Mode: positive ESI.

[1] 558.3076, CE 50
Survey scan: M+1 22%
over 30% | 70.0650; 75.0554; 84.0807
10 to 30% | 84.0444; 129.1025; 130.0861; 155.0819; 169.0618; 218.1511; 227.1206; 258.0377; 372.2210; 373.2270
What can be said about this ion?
C23H41N8O8+; most likely C23H40N8O8 as [M+H]+. No structure assigned. The selected precursor is its M+1 isotope peak. Confidence 0.90. Retention time: 803 s.

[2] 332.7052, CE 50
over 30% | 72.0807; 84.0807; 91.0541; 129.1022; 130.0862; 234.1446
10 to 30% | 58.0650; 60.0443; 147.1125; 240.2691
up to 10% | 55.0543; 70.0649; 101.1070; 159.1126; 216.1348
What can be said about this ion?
By mass alone: 130.0862 C6H12NO2+, 129.1022 C6H13N2O+, 91.0541 C7H7+, 84.0807 C5H10N+, 72.0807 C4H10N+, 70.0649 C4H8N+, 60.0443 C2H6NO+, 58.0650 C3H8N+, 55.0543 C4H7+. Commonly read as 91.0541 (benzyl or tropylium), 84.0807 (lysine or pipecolate immonium), though other structures fit. The spectrum may be mixed. Retention time: 804 s.

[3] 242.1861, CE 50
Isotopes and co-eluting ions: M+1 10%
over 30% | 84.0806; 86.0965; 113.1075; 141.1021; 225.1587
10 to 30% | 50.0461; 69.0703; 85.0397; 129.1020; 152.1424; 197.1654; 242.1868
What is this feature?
C12H24N3O2+; most likely C12H23N3O2 as [M+H]+. No structure assigned. Confidence 0.74. Retention time: 813 s.
Structure candidates for C12H23N3O2 [M+H]+, most likely first: 3-(4-aminobutyl)-6-(2-methylpropyl)piperazine-2,5-dione, CC(C)CC1NC(=O)C(CCCCN)NC1=O (34%); 3-(4-aminobutyl)-6-[(2S)-butan-2-yl]piperazine-2,5-dione, CCC(C)C1NC(=O)C(CCCCN)NC1=O (in silico) (12%); none of these (54%)
Annotated peaks: 242.1868 precursor; 225.1587 C12H21N2O2+ (loss of NH3); 197.1654 C11H21N2O+ (loss of CH3NO); 152.1424 C10H18N+ (loss of C2H6N2O2); 141.1021 C7H13N2O+ (loss of C5H11NO); 129.1020 C6H13N2O+ (loss of C6H11NO); 113.1075 C6H13N2+ (loss of C6H11NO2); 86.0965 C5H12N+ (loss of C7H12N2O2); 85.0397 C3H5N2O+ (loss of C9H19NO); 84.0806 C5H10N+ (loss of C7H14N2O2); 69.0703 C5H9+ (loss of C7H15N3O2)

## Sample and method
Organism or sample type: Escherichia coli
Acquired on: Thermo Orbitrap Exploris 240
Time: 2 h
Strain: clinical isolate
Material: culture supernatant
Dose: 4x MIC
Dataset: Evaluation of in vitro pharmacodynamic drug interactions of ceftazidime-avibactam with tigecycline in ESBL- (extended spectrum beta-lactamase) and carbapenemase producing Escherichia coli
